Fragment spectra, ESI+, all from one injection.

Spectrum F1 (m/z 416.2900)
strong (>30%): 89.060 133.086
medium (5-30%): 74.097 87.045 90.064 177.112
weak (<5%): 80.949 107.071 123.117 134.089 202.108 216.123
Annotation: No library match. No formula scored well. Low-mass fragments fit 89.060 C4H9O2+, 87.045 C4H7O2+, 74.097 C4H12N+. It comes off at 201 s.

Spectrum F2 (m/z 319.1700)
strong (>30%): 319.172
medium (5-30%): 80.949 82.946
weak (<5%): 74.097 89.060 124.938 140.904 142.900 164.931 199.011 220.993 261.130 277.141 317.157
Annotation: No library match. No formula scored well. Low-mass fragments fit 89.060 C4H9O2+, 74.097 C4H12N+. It comes off at 208 s.

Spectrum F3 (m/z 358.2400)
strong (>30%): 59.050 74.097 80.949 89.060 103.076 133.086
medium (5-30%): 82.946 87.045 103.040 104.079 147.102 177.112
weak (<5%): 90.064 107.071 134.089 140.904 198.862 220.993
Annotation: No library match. No formula scored well. Low-mass fragments fit 103.076 C5H11O2+, 103.040 C4H7O3+, 89.060 C4H9O2+, 87.045 C4H7O2+, 74.097 C4H12N+, 59.050 C3H7O+. It comes off at 212 s.

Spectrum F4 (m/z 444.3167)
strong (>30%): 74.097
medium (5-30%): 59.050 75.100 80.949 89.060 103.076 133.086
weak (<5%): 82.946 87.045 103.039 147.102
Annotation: Best ion formula, uncertain: C20H46NO9+. Class: Organooxygen compounds. Estimated probability 0.65. It comes off at 215 s.
Peak formulas, by exact mass: m/z 59.050 C3H7O+; m/z 89.060 C4H9O2+; m/z 103.076 C5H11O2+

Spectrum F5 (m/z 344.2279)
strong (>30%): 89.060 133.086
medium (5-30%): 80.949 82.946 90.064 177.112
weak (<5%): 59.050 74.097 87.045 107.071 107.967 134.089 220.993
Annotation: Tentatively heptaethylene glycol, OCCOCCOCCOCCOCCOCCOCCO (C14H30O8, [M+NH4]+). Class: Organooxygen compounds. Estimated probability 0.57. It comes off at 219 s.
Possible structures for C14H30O8 [M+NH4]+ (probability): heptaethylene glycol, OCCOCCOCCOCCOCCOCCOCCO: 0.57; none of these: 0.43
Peak formulas, by exact mass: m/z 87.045 C4H7O2+; m/z 89.060 C4H9O2+; m/z 107.071 C4H11O3+; m/z 177.112 C8H17O4+

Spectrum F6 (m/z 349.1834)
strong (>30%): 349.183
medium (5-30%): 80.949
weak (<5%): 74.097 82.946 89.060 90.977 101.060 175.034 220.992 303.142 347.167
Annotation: Composition C14H30NaO8+; not identified further. Another ion of the same compound would help confirm this. It comes off at 221 s.

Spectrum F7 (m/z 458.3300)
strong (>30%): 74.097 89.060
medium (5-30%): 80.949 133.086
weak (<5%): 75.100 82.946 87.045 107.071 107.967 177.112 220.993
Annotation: Best ion formula, uncertain: C21H48NO9+. Estimated probability 0.51. It comes off at 224 s.
Peak formulas, by exact mass: m/z 89.060 C4H9O2+; m/z 177.112 C8H17O4+

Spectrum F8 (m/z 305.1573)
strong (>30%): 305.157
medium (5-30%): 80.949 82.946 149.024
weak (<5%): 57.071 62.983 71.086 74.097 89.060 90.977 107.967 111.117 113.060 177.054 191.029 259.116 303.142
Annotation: Best ion formula, uncertain: C12H26NaO7+. Another ion of the same compound would help confirm this. It comes off at 226 s.

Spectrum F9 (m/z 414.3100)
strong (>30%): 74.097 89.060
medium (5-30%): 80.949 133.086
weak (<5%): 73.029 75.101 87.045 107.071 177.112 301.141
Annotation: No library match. No formula scored well. Low-mass fragments fit 89.060 C4H9O2+, 74.097 C4H12N+. It comes off at 231 s.

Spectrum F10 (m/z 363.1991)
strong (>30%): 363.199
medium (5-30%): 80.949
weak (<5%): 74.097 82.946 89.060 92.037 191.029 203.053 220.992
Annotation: Composition C15H32NaO8+; not identified further. Another ion of the same compound would help confirm this. It comes off at 232 s.

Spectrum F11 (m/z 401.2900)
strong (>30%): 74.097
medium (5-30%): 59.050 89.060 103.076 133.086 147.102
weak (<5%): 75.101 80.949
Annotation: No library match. No formula scored well. Low-mass fragments fit 103.076 C5H11O2+, 89.060 C4H9O2+, 74.097 C4H12N+, 59.050 C3H7O+. It comes off at 233 s.

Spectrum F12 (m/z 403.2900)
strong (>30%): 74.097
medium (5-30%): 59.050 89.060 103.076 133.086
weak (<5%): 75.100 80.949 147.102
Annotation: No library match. No formula scored well. Low-mass fragments fit 103.076 C5H11O2+, 89.060 C4H9O2+, 74.097 C4H12N+, 59.050 C3H7O+. It comes off at 236 s.

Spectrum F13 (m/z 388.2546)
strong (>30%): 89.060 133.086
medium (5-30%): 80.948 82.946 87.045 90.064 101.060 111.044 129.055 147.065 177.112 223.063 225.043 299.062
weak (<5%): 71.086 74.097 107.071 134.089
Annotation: Likely Octaethylene glycol, OCCOCCOCCOCCOCCOCCOCCOCCO or a close isomer (C16H34O9, [M+NH4]+). Class: Organooxygen compounds. Estimated probability 0.80. It comes off at 237 s.
Possible structures for C16H34O9 [M+NH4]+ (probability): Octaethylene glycol, OCCOCCOCCOCCOCCOCCOCCOCCO: 0.22; none of these: 0.78
Peak formulas, by exact mass: m/z 87.045 C4H7O2+; m/z 89.060 C4H9O2+; m/z 101.060 C5H9O2+; m/z 111.044 C6H7O2+; m/z 129.055 C6H9O3+; m/z 147.065 C6H11O4+; m/z 177.112 C8H17O4+

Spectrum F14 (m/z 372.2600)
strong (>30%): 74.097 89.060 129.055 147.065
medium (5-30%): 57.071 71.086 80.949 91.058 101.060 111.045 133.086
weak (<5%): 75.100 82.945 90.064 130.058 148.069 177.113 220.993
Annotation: Best ion formula, uncertain: C16H38NO8+. Estimated probability 0.76. It comes off at 240 s.
Peak formulas, by exact mass: m/z 57.071 C4H9+; m/z 71.086 C5H11+; m/z 89.060 C4H9O2+; m/z 101.060 C5H9O2+; m/z 111.045 C6H7O2+; m/z 129.055 C6H9O3+; m/z 147.065 C6H11O4+

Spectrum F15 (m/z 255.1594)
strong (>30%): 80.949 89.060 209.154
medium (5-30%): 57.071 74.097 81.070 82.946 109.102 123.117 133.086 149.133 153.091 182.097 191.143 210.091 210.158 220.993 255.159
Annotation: Best ion formula, uncertain: C14H23O4+. Estimated probability 0.83. It comes off at 240 s.
Peak formulas, by exact mass: m/z 57.071 C4H9+; m/z 81.070 C6H9+; m/z 109.102 C8H13+; m/z 123.117 C9H15+; m/z 149.133 C11H17+; m/z 153.091 C9H13O2+; m/z 191.143 C13H19O+; m/z 209.154 C13H21O2+; m/z 255.159 C14H23O4+ precursor

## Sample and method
Organism: Theonella swinhoei
Mass spectrometer: Q Exactive
Strain: yellow chemotype
Data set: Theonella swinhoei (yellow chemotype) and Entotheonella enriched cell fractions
